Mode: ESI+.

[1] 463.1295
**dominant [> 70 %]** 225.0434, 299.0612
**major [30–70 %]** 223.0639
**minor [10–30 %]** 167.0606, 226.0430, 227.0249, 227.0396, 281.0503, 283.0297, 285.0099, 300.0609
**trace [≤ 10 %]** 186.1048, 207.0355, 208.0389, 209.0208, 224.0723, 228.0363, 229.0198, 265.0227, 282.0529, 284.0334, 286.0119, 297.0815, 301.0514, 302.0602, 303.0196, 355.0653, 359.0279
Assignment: No formula scored well. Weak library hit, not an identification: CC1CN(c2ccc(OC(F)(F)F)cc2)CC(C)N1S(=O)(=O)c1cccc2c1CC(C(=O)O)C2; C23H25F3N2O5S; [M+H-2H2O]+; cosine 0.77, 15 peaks. Eluted at 428 s.

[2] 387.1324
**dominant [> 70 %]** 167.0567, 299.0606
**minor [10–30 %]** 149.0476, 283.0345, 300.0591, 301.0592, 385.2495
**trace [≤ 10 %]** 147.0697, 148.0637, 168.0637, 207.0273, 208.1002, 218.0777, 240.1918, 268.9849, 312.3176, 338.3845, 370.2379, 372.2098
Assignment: Likely siloxane background ion. Eluted at 474 s.

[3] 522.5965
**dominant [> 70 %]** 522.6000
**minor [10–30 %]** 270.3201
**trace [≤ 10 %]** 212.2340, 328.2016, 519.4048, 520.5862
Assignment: Ion formula C36H76N+; adduct and structure open. Eluted at 477 s.

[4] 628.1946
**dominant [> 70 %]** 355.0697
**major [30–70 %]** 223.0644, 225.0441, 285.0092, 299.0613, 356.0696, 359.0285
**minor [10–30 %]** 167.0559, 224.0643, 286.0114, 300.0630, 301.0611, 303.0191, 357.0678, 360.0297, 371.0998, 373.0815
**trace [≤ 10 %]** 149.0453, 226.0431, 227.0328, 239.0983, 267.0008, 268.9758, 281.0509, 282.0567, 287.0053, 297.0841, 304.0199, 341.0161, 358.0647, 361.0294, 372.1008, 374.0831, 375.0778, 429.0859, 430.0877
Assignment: Likely siloxane background ion. Eluted at 493 s.

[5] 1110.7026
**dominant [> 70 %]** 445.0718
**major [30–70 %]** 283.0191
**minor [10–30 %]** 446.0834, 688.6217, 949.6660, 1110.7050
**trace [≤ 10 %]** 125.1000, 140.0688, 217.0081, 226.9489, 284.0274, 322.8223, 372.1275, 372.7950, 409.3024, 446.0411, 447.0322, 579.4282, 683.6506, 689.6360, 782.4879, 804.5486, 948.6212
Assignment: Tentative composition C54H106NNaO18P+. Another ion of the same compound would help confirm this. Eluted at 501 s.

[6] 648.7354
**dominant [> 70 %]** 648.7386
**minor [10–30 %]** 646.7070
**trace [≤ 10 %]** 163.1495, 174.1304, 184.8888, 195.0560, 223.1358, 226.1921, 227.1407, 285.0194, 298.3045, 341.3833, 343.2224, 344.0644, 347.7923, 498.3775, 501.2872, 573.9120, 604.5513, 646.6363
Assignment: Tentative composition C45H94N+. A better scan would help confirm this. Eluted at 516 s.

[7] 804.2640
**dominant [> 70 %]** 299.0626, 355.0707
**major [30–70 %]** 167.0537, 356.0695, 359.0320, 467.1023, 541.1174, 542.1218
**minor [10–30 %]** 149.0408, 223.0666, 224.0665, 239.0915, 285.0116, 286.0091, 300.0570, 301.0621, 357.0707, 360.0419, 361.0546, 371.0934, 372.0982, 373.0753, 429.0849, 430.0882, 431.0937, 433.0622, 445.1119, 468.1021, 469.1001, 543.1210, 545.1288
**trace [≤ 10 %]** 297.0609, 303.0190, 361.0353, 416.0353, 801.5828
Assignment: Likely siloxane background ion. Eluted at 540 s.

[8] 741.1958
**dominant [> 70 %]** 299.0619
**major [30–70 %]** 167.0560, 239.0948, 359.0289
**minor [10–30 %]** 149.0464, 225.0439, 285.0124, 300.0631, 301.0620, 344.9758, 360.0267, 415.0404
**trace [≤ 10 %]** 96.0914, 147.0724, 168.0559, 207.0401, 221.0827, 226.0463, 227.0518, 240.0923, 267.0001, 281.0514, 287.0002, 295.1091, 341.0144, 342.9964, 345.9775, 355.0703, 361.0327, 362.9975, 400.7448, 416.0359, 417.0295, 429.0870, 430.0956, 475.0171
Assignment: Likely siloxane background ion. Eluted at 542 s.

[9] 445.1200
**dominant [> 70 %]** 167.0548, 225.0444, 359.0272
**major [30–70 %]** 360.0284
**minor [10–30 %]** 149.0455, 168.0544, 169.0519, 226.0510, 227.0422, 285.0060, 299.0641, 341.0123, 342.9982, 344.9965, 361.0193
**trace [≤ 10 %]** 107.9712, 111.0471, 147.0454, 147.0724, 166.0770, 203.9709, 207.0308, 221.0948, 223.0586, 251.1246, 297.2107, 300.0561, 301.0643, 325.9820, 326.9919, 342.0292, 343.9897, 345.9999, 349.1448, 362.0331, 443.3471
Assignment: Likely siloxane background ion. Eluted at 544 s.

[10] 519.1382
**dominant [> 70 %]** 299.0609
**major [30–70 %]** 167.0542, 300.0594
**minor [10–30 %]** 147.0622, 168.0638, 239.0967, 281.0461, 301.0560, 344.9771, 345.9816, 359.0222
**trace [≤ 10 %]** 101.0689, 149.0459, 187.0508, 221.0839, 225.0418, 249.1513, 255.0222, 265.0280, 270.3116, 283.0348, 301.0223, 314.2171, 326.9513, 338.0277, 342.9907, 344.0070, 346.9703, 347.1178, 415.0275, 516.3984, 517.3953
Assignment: Likely siloxane background ion. Eluted at 574 s.

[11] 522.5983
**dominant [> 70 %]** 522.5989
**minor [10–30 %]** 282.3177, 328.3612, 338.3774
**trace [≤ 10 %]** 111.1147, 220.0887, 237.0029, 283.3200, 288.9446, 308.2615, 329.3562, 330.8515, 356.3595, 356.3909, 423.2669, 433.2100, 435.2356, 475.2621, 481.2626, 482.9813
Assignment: Tentative composition C36H76N+. A better scan would help confirm this. Eluted at 576 s.

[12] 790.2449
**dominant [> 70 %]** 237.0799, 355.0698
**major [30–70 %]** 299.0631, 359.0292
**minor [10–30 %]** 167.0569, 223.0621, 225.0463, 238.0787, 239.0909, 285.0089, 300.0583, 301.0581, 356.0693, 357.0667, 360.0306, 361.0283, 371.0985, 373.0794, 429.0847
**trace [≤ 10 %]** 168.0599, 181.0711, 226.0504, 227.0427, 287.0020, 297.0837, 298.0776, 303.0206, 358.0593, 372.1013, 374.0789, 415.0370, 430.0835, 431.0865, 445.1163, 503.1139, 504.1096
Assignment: Likely siloxane background ion. Eluted at 584 s.

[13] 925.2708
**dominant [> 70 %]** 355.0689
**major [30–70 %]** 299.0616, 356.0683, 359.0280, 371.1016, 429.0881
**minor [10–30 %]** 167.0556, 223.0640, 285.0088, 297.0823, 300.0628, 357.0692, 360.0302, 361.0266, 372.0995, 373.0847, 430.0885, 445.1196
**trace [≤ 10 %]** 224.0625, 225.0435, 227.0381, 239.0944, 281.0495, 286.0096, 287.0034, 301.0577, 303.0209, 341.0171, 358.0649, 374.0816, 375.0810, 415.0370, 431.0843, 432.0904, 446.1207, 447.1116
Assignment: Likely siloxane background ion. Eluted at 591 s.

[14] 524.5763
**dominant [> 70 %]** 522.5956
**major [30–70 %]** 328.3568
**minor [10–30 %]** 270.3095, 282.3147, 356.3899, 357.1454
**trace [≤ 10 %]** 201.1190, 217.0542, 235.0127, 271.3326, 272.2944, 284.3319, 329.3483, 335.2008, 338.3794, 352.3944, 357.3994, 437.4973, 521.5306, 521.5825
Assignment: Tentative composition C35H74NO+. Much of the strong signal is not assigned to this ion. Eluted at 597 s.

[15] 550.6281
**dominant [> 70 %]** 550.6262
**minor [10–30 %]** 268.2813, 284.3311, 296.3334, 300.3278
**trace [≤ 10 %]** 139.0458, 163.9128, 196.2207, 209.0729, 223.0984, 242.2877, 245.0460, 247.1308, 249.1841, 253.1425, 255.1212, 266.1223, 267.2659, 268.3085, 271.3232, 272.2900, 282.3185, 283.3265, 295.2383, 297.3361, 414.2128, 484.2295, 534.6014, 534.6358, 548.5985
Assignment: Ion formula C38H80N+; adduct and structure open. Eluted at 606 s.

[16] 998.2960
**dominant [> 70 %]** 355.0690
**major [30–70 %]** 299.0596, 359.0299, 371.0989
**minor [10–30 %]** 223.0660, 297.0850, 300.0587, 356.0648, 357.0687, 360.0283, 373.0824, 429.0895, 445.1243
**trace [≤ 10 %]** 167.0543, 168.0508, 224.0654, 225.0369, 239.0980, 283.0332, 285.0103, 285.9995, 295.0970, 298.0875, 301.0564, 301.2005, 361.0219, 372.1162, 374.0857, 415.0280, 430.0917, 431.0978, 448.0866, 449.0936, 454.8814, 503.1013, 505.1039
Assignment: Likely siloxane background ion. Eluted at 626 s.

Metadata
Instrument: maXis
Run type: blank
Method: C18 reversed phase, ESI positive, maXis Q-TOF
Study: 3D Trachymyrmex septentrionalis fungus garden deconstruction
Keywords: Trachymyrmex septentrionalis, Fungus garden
